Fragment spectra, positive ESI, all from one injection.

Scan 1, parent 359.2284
strong (>30%): 84.046 [C4H6NO+] 102.056 [C4H8NO2+] 110.073 129.104 [C6H13N2O+] 183.115 [C9H15N2O2+ (loss of C7H16N2O3)] 197.128 [C10H17N2O2+ (loss of C6H14N2O3)] 215.135 228.134 [C10H18N3O3+ (loss of C6H13NO2)] 229.120 [C10H17N2O4+ (loss of C6H14N2O)]
medium (5-30%): 86.096 [C5H12N+] 118.088 [C5H12NO2+] 152.110 198.133 208.095 [C6H14N3O5+ (loss of C10H17N)]
ID: Best ion formula, uncertain: C16H31N4O5+. RT = 1.8 min

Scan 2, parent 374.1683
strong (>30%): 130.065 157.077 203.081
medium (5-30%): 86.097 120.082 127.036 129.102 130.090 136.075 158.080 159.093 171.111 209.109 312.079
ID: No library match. Formula: undetermined. By mass alone: 120.082 C8H10N+, 86.097 C5H12N+. Possible markers: 120.082 (phenylalanine immonium). RT = 1.9 min

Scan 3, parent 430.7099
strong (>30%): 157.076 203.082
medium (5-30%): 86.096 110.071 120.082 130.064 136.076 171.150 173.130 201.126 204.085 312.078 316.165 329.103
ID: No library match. Formula: undetermined. By mass alone: 120.082 C8H10N+, 86.096 C5H12N+. Possible markers: 120.082 (phenylalanine immonium), 86.096 (leucine or isoleucine immonium). RT = 2.0 min

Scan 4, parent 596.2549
strong (>30%): 337.252 [C24H33O+] 462.266
medium (5-30%): 126.023 [C2H8NO3S+] 199.148 [C15H19+] 208.065 [C7H14NO4S+] 209.133 [C16H17+] 213.164 [C16H21+] 227.144 [C16H19O+] 227.180 [C17H23+] 319.242 [C24H31+] 338.256 463.269 464.267 480.277
ID: Tentatively 3-Sulfocholyltaurine, CC(CCC(=O)NCCS(=O)(=O)O)C1CCC2C3C(O)CC4CC(OS(=O)(=O)O)CCC4(C)C3CC(O)C12C or a related isomer (C26H45NO10S2, [M+H]+). Class: Steroids and steroid derivatives. RT = 2.1 min.
Possible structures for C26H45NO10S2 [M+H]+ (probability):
3-Sulfocholyltaurine, CC(CCC(=O)NCCS(=O)(=O)O)C1CCC2C3C(O)CC4CC(OS(=O)(=O)O)CCC4(C)C3CC(O)C12C: 0.40
CC(CCC(=O)NCCS(=O)(=O)O)C1CCC2C3C(OS(=O)(=O)O)CC4CC(O)CCC4(C)C3CC(O)C12C: 0.13
CC(CCC(=O)NCCS(=O)(=O)O)C1CCC2C3C(OS(=O)(=O)O)C(O)C4CC(O)CCC4(C)C3CCC12C: 0.06
not listed: 0.41

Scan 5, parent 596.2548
strong (>30%): 337.252 [C24H33O+] 462.267
medium (5-30%): 126.023 [C2H8NO3S+] 159.117 [C12H15+] 199.148 [C15H19+] 208.064 [C7H14NO4S+] 209.133 [C16H17+] 213.164 [C16H21+] 227.143 [C16H19O+] 227.179 [C17H23+] 319.242 [C24H31+] 338.255 463.269 480.274
ID: Tentatively 3-Sulfocholyltaurine, CC(CCC(=O)NCCS(=O)(=O)O)C1CCC2C3C(O)CC4CC(OS(=O)(=O)O)CCC4(C)C3CC(O)C12C or a related isomer (C26H45NO10S2, [M+H]+). Class: Steroids and steroid derivatives. RT = 2.1 min.
Possible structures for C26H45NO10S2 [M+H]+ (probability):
3-Sulfocholyltaurine, CC(CCC(=O)NCCS(=O)(=O)O)C1CCC2C3C(O)CC4CC(OS(=O)(=O)O)CCC4(C)C3CC(O)C12C: 0.40
CC(CCC(=O)NCCS(=O)(=O)O)C1CCC2C3C(OS(=O)(=O)O)CC4CC(O)CCC4(C)C3CC(O)C12C: 0.13
CC(CCC(=O)NCCS(=O)(=O)O)C1CCC2C3C(OS(=O)(=O)O)C(O)C4CC(O)CCC4(C)C3CCC12C: 0.06
not listed: 0.41

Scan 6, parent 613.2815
strong (>30%): 337.250 462.267
medium (5-30%): 126.021 [C2H8NO3S+] 208.065 [C7H14NO4S+] 209.135 [C13H21S+] 227.143 [C16H19O+] 319.241 338.256 463.269 464.264 [C25H38NO7+ (loss of CH11NO3S2)] 468.246 478.263 480.275 481.280
ID: Tentatively 3-Sulfocholyltaurine, CC(CCC(=O)NCCS(=O)(=O)O)C1CCC2C3C(O)CC4CC(OS(=O)(=O)O)CCC4(C)C3CC(O)C12C or a related isomer (C26H45NO10S2, [M+NH4]+). Class: Steroids and steroid derivatives. RT = 2.2 min.
Possible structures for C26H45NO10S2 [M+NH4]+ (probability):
3-Sulfocholyltaurine, CC(CCC(=O)NCCS(=O)(=O)O)C1CCC2C3C(O)CC4CC(OS(=O)(=O)O)CCC4(C)C3CC(O)C12C: 0.28
CC(CCC(=O)NCCS(=O)(=O)O)C1CCC2C3C(OS(=O)(=O)O)CC4CC(O)CCC4(C)C3CC(O)C12C: 0.14
CC(CCC(=O)NCCS(=O)(=O)O)C1CCC2C3C(O)CC4CC(O)CCC4(C)C3CC(OS(=O)(=O)O)C12C (in silico): 0.03
not listed: 0.55

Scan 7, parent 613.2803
strong (>30%): 337.251 462.266 463.269
medium (5-30%): 126.022 [C2H8NO3S+] 208.063 [C7H14NO4S+] 209.133 227.142 [C16H19O+] 227.179 [C17H23+] 319.240 338.254 464.267 480.276 481.282 498.288
ID: Tentatively 3-Sulfocholyltaurine, CC(CCC(=O)NCCS(=O)(=O)O)C1CCC2C3C(O)CC4CC(OS(=O)(=O)O)CCC4(C)C3CC(O)C12C or a related isomer (C26H45NO10S2, [M+NH4]+). Class: Steroids and steroid derivatives. RT = 2.2 min.
Possible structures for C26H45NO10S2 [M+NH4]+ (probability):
3-Sulfocholyltaurine, CC(CCC(=O)NCCS(=O)(=O)O)C1CCC2C3C(O)CC4CC(OS(=O)(=O)O)CCC4(C)C3CC(O)C12C: 0.28
CC(CCC(=O)NCCS(=O)(=O)O)C1CCC2C3C(OS(=O)(=O)O)CC4CC(O)CCC4(C)C3CC(O)C12C: 0.14
CC(CCC(=O)NCCS(=O)(=O)O)C1CCC2C3C(O)CC4CC(O)CCC4(C)C3CC(OS(=O)(=O)O)C12C (in silico): 0.03
not listed: 0.55

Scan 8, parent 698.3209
strong (>30%): 450.169 451.171 573.236 574.241 698.318 [precursor]
medium (5-30%): 120.081 [C8H10N+] 180.105 [C7H18NO2S+] 283.144 301.155 303.170 [C17H23N2O3+] 408.152 452.176 572.233 [C30H38NO8S+ (loss of C5H10N4)] 575.243
ID: Likely formula C35H47N5O8S ([M+H]+, ion C35H48N5O8S+). A better scan would help confirm this. RT = 2.2 min

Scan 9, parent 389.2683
strong (>30%): 105.070 [C8H9+] 145.102 [C11H13+] 157.102 [C12H13+] 169.102 [C13H13+] 197.133 [C15H17+ (loss of C9H20O4)] 211.148 [C16H19+ (loss of C8H18O4)] 228.050 335.237 [C24H31O+ (loss of 3 H2O)] 353.244 371.257 [C24H35O3+ (loss of H2O)]
medium (5-30%): 119.086 [C9H11+] 133.101 [C10H13+] 173.132 [C13H17+] 199.149 [C15H19+ (loss of C9H18O4)]
ID: Ion formula C24H37O4+; adduct and structure open. Class: Steroids and steroid derivatives. RT = 2.2 min

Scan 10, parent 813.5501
strong (>30%): 353.248 [C24H33O2+] 355.264 [C24H35O2+] 371.258 [C24H35O3+] 373.274 [C24H37O3+]
medium (5-30%): 159.117 [C12H15+] 335.237 [C24H31O+] 337.252 [C24H33O+] 343.263 [C23H35O2+] 354.251 356.266 372.261 374.277 389.269 [C24H37O4+] 391.284 [C24H39O4+]
ID: Best ion formula, uncertain: C48H77O10+. A better scan would help confirm this. RT = 2.6 min.
Possible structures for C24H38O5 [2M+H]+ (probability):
CC(CCC(=O)O)C1CCC2C3C(O)C(=O)C4CC(O)CCC4(C)C3CCC12C: 0.11
not listed: 0.89

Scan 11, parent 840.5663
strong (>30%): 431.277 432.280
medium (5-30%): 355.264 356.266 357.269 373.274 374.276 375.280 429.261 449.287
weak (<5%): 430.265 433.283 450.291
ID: Best ion formula, uncertain: C48H80NaO10+. What was isolated is the M+1 isotope of that ion. RT = 2.7 min

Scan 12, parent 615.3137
strong (>30%): 202.084 313.152 325.152
medium (5-30%): 146.058 [C7H9NNaO+] 203.088 314.157 315.168 316.173 326.154 327.165 490.232 615.312 [precursor]
weak (<5%): 190.083 281.163
ID: [M+Na]+ of C33H44N4O6; best candidate, uncertain: Urobilinogen, CCC1=C(C)C(Cc2[nH]c(Cc3[nH]c(CC4NC(=O)C(C)=C4CC)c(C)c3CCC(=O)O)c(CCC(=O)O)c2C)NC1=O. Class: Tetrapyrroles and derivatives. RT = 2.7 min.
Possible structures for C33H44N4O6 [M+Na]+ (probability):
Urobilinogen, CCC1=C(C)C(Cc2[nH]c(Cc3[nH]c(CC4NC(=O)C(C)=C4CC)c(C)c3CCC(=O)O)c(CCC(=O)O)c2C)NC1=O: 0.56
CCC1=C(C)C(Cc2[nH]c(Cc3[nH]c(CC4NC(=O)C(CC)=C4C)c(C)c3CCC(=O)O)c(CCC(=O)O)c2C)NC1=O: 0.16
not listed: 0.28

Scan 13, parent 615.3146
strong (>30%): 202.085 [C10H13NNaO2+] 313.153 325.152
medium (5-30%): 146.059 [C7H9NNaO+] 180.102 [C10H14NO2+] 190.085 [C9H13NNaO2+] 203.088 281.162 314.155 315.168 326.157 327.164 490.230 [C26H33N3NaO5+ (loss of C7H11NO)] 615.313 [precursor]
ID: [M+Na]+ of C33H44N4O6, probably Urobilinogen, CCC1=C(C)C(Cc2[nH]c(Cc3[nH]c(CC4NC(=O)C(C)=C4CC)c(C)c3CCC(=O)O)c(CCC(=O)O)c2C)NC1=O. Class: Tetrapyrroles and derivatives. RT = 2.8 min.
Possible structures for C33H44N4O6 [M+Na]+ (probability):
Urobilinogen, CCC1=C(C)C(Cc2[nH]c(Cc3[nH]c(CC4NC(=O)C(C)=C4CC)c(C)c3CCC(=O)O)c(CCC(=O)O)c2C)NC1=O: 0.72
CCC1=C(C)C(Cc2[nH]c(Cc3[nH]c(CC4NC(=O)C(CC)=C4C)c(C)c3CCC(=O)O)c(CCC(=O)O)c2C)NC1=O: 0.08
not listed: 0.20

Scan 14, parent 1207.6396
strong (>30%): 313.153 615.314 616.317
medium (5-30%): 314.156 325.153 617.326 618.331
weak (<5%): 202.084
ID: Ion formula C66H88N8NaO12+; adduct and structure open. Much of the strong signal is not assigned to this ion. RT = 2.8 min

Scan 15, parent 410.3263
strong (>30%): 135.118 [C10H15+] 161.132 [C12H17+] 355.263 357.277 [C24H37O2+ (loss of 2 H2O + NH3)]
medium (5-30%): 121.102 [C9H13+] 133.102 [C10H13+] 145.102 [C11H13+] 147.118 [C11H15+] 149.133 [C11H17+] 175.150 [C13H19+] 215.180 [C16H23+ (loss of C8H21NO4)] 261.184 337.254 358.280
ID: [M+NH4]+ of C24H40O4; probably Deoxycholic acid, CC(CCC(=O)O)C1CCC2C3CCC4CC(O)CCC4(C)C3CC(O)C12C or a near isomer. Class: Steroids and steroid derivatives. RT = 2.9 min.
Possible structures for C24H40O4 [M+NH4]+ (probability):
Deoxycholic acid, CC(CCC(=O)O)C1CCC2C3CCC4CC(O)CCC4(C)C3CC(O)C12C: 0.28
Hyodeoxycholic acid, CC(CCC(=O)O)C1CCC2C3CC(O)C4CC(O)CCC4(C)C3CCC12C: 0.12
ChenoDeoxyCholic acid, CC(CCC(=O)O)C1CCC2C3C(O)CC4CC(O)CCC4(C)C3CCC12C: 0.08
3beta,4beta-Dihydroxy-5beta-cholan-24-oic acid, CC(CCC(=O)O)C1CCC2C3CCC4C(O)C(O)CCC4(C)C3CCC12C: 0.07
CC(CCC(=O)O)C1CCC2C3CCC4CCC(O)C(O)C4(C)C3CCC12C: 0.05
not listed: 0.40

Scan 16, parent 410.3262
strong (>30%): 145.102 [C11H13+] 309.258 [C23H33+ (loss of CH11NO4)] 310.261 337.252 355.262
medium (5-30%): 147.118 [C11H15+] 149.134 [C11H17+] 159.118 [C12H15+] 199.149 [C15H19+] 201.164 [C15H21+] 215.180 [C16H23+ (loss of C8H21NO4)] 356.266 357.275 373.273
ID: Tentatively Deoxycholic acid, CC(CCC(=O)O)C1CCC2C3CCC4CC(O)CCC4(C)C3CC(O)C12C or a related isomer (C24H40O4, [M+NH4]+). Class: Steroids and steroid derivatives. RT = 2.9 min.
Possible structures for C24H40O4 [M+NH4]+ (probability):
Deoxycholic acid, CC(CCC(=O)O)C1CCC2C3CCC4CC(O)CCC4(C)C3CC(O)C12C: 0.06
CC(CCC(=O)O)C1CCC2C3CCC4CC(O)CCC4(C)C3C(O)CC12C: 0.05
11beta,12beta-Dihydroxy-5beta-cholan-24-oic Acid, CC(CCC(=O)O)C1CCC2C3CCC4CCCCC4(C)C3C(O)C(O)C12C: 0.04
3-keto Petromyzonol, CC(CCCO)C1CCC2C3C(O)CC4CC(=O)CCC4(C)C3CC(O)C12C: 0.04
CC(CCC(=O)O)C1CC(O)C2C3CCC4CC(O)CCC4(C)C3CCC12C: 0.03
not listed: 0.78

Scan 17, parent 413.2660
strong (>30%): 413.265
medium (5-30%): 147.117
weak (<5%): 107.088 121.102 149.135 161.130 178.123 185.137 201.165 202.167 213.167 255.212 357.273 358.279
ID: Ion formula C24H38NaO4+; adduct and structure open. RT = 3.0 min

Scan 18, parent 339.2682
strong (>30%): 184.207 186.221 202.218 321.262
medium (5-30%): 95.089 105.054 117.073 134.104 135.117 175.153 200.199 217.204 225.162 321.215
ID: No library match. Formula: undetermined. By mass alone: 135.117 C10H15+, 105.054 C4H9O3+. RT = 3.3 min

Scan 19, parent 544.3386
strong (>30%): 184.074 [C5H15NO4P+]
medium (5-30%): 104.107 [C5H14NO+] 125.000 [C2H6O4P+] 146.982 185.077 483.249 544.337 [precursor]
weak (<5%): 484.252
ID: Likely the lipid LPC 20:4 (C28H50NO7P, [M+H]+). RT = 3.4 min

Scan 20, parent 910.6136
strong (>30%): 459.248 518.320 [C24H50NNaO7P+]
medium (5-30%): 104.108 [C5H14NO+] 146.982 [C2H5NaO4P+] 184.075 313.273 [C19H37O3+] 460.251 516.304 [C24H48NNaO7P+] 519.325 520.336 [C24H52NNaO7P+] 521.339
weak (<5%): 457.230
ID: Best ion formula, uncertain: C48H90NNaO11P+. This ion alone may not settle the call. RT = 3.4 min

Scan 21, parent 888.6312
strong (>30%): 184.074 [C5H15NO4P+] 496.339 [C24H51NO7P+]
medium (5-30%): 185.077 497.342
ID: Likely formula C48H90NO11P ([M+H]+, ion C48H91NO11P+). RT = 3.4 min.
Possible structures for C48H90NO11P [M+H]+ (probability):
CCCCCCCCCCCCCCCCCCCC(=O)OCC(COP(=O)([O-])OCC[N+](C)(C)C)OC(=O)CCCCCCC1C(O)CC(=O)C1C=CC(O)CCCCC: 0.04
CCCCCCCCCCCCCCCCCCCC(=O)OC(COC(=O)CCCCCCC1C(O)CC(=O)C1C=CC(O)CCCCC)COP(=O)([O-])OCC[N+](C)(C)C: 0.04
CCCCCCCCCCCCCCCC(=O)OCC(COP(=O)([O-])OCC[N+](C)(C)C)OC(=O)CCCCCCCCCCC1C(=O)CC(O)C1C=CC(O)CCCCC (in silico): 0.03
not listed: 0.89

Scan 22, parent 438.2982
strong (>30%): 266.284 [C18H36N+ (loss of C3H9O6P)]
medium (5-30%): 98.985 [H4O4P+] 155.009 267.287 284.295 [C18H38NO+ (loss of C3H7O5P)] 364.258 438.300 [precursor]
weak (<5%): 266.182 266.231
ID: A weak lead: LPE O-16:1, C21H44NO6P, [M+H]+. A better scan would help confirm this. RT = 3.7 min

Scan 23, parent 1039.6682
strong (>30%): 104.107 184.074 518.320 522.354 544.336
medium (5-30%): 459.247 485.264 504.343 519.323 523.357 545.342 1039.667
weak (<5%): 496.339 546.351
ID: Best ion formula, uncertain: C52H101N2O14P2+. This ion alone may not settle the call. Much of the strong signal is not assigned to this ion. RT = 3.7 min

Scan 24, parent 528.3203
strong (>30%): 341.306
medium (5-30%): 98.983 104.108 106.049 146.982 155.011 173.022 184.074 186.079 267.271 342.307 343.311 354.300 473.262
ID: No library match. Formula: undetermined. By mass alone: 106.049 C3H8NO3+, 104.108 C5H14NO+. Possible markers: 104.108 (choline). RT = 3.9 min

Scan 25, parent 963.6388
strong (>30%): 341.303 [C21H41O3+] 464.313 482.322 483.324 487.279 546.352
medium (5-30%): 104.107 [C5H14NO+] 184.074 [C5H15NO4P+] 310.312 [C20H40NO+] 342.308 421.268 488.280 524.372 547.354
ID: Ion formula C46H97N2O14P2+; adduct and structure open. A better scan would help confirm this. RT = 4.2 min

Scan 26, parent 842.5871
strong (>30%): 104.108 [C5H14NO+] 487.279 546.351
medium (5-30%): 146.987 184.074 [C5H15NO4P+] 341.303 488.284 489.287 547.356
weak (<5%): 524.325 524.366
ID: Best ion formula, uncertain: C46H85NO10P+. A better scan would help confirm this. RT = 4.3 min

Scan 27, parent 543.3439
strong (>30%): 104.107 [C5H14NO+] 487.280 [C20H44N2O9P+ (loss of C4H8)]
medium (5-30%): 146.982 341.306 488.283
ID: Likely the lipid LPS 18:0 (C24H48NO9P, [M+NH4]+). This ion alone may not settle the call. RT = 4.3 min

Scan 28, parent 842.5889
strong (>30%): 104.107 [C5H14NO+] 487.280 [C25H44O7P+] 546.352 547.354
medium (5-30%): 105.112 146.982 341.305 [C21H41O3+] 488.281 489.287 548.361
weak (<5%): 86.098 [C5H12N+] 524.363
ID: Best ion formula, uncertain: C46H85NO10P+. A better scan would help confirm this. RT = 4.4 min

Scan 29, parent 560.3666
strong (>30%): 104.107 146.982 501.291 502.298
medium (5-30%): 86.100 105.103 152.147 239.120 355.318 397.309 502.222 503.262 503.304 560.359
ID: Ion formula C27H56NNaO7P+; adduct and structure open. RT = 4.5 min

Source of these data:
Sample origin: Mus musculus
Acquired on: impact
Material: feces
Genotype: ApoE knockout
Title: ApoE-Knockout Mice Hypoxia Antibiotics
Accession: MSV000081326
